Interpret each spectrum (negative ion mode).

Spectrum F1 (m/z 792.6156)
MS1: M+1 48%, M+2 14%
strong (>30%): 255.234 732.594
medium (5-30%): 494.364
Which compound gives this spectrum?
Tentatively the lipid PC O-34:0 (C42H86NO7P, [M+HCOO]-). (p = 0.68). Eluted at 12.3 min. Energy setting: 25.
Peak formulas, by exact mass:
255.234 = C16H31O2-
494.364 = C25H53NO6P-
732.594 = C41H83NO7P- (C2H4O2 lost)

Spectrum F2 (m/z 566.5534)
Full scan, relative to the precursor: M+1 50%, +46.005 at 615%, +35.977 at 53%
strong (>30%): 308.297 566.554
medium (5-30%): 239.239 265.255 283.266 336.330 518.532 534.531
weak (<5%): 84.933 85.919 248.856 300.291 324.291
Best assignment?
Tentatively the lipid Cer 36:0;O2 (C36H73NO3, [M-H]-). (p = 0.51). Eluted at 12.4 min. Energy setting: 25.
Peak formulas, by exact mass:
239.239 = C16H31O-
265.255 = C18H33O-
300.291 = C18H38NO2-
308.297 = C20H38NO-
324.291 = C20H38NO2-
518.532 = C35H68NO- (CH4O2 lost)
566.554 = precursor

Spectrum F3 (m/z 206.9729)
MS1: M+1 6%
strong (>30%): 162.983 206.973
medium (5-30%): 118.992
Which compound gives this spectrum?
Likely inorganic or metal-containing ion. (p = 0.80). Eluted at 12.3 min. Energy setting: 25.

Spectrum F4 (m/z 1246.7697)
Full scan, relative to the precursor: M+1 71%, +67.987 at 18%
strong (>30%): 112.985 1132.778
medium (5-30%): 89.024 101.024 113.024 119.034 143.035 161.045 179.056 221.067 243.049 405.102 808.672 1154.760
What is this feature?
Best ion formula, uncertain: C62H111F3NO20-. This ion alone may not settle the call. Eluted at 12.4 min. Energy setting: 25.

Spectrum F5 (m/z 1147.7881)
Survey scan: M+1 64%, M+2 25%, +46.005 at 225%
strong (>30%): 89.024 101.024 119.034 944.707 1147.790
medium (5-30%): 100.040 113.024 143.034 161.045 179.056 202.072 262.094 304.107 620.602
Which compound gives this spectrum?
The ion is C60H111N2O18-. Eluted at 12.3 min. Energy setting: 25.

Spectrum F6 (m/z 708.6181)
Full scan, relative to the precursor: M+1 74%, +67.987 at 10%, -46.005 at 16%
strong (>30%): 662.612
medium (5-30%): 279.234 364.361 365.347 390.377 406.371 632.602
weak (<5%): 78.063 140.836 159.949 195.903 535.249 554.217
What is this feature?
Best ion formula, uncertain: C43H82NO6-. (p = 0.83). Eluted at 12.4 min. Energy setting: 25.
Peak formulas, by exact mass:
279.234 = C18H31O2-
406.371 = C26H48NO2-
632.602 = C41H78NO3- (C2H4O3 lost)
662.612 = C42H80NO4- (CH2O2 lost)

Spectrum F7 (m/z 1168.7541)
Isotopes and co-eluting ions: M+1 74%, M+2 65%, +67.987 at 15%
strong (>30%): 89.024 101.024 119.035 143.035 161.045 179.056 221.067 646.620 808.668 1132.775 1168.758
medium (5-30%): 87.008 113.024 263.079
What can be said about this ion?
Ion C60H111ClNO18-, likely [M+Cl]- of C60H111NO18; structure open. (p = 0.74). Eluted at 12.4 min. Energy setting: 25.
Peak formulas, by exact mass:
113.024 = C5H5O3-
119.035 = C4H7O4-
143.035 = C6H7O4-
161.045 = C6H9O5-
179.056 = C6H11O6-
221.067 = C8H13O7-
808.668 = C48H90NO8-
1132.775 = C60H110NO18- (HCl lost)
1168.758 = precursor

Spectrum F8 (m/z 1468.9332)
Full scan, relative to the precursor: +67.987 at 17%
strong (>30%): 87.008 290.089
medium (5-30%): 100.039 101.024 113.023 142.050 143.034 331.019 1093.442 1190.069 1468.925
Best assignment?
Ion C73H134N3O26-, likely [M-H]- of C73H135N3O26; structure open. (p = 0.77). Eluted at 12.4 min. Energy setting: 25.
Structure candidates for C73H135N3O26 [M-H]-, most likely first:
GM2 d18:0/24:0, CCCCCCCCCCCCCCCCCCCCCCCC(=O)NC(COC1OC(CO)C(OC2OC(CO)C(OC3OC(CO)C(O)C(O)C3NC(C)=O)C(OC3(C(=O)O)CC(O)C(NC(C)=O)C(C(O)C(O)CO)O3)C2O)C(O)C1O)C(O)CCCCCCCCCCCCCCC (0.18)
other (0.82)
Peak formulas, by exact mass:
113.023 = C3H3N3O2-•
290.089 = C11H16NO8-
1468.925 = precursor

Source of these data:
Source: Homo sapiens
MS platform: ABI Sciex 6600 TripleTOF
Sample: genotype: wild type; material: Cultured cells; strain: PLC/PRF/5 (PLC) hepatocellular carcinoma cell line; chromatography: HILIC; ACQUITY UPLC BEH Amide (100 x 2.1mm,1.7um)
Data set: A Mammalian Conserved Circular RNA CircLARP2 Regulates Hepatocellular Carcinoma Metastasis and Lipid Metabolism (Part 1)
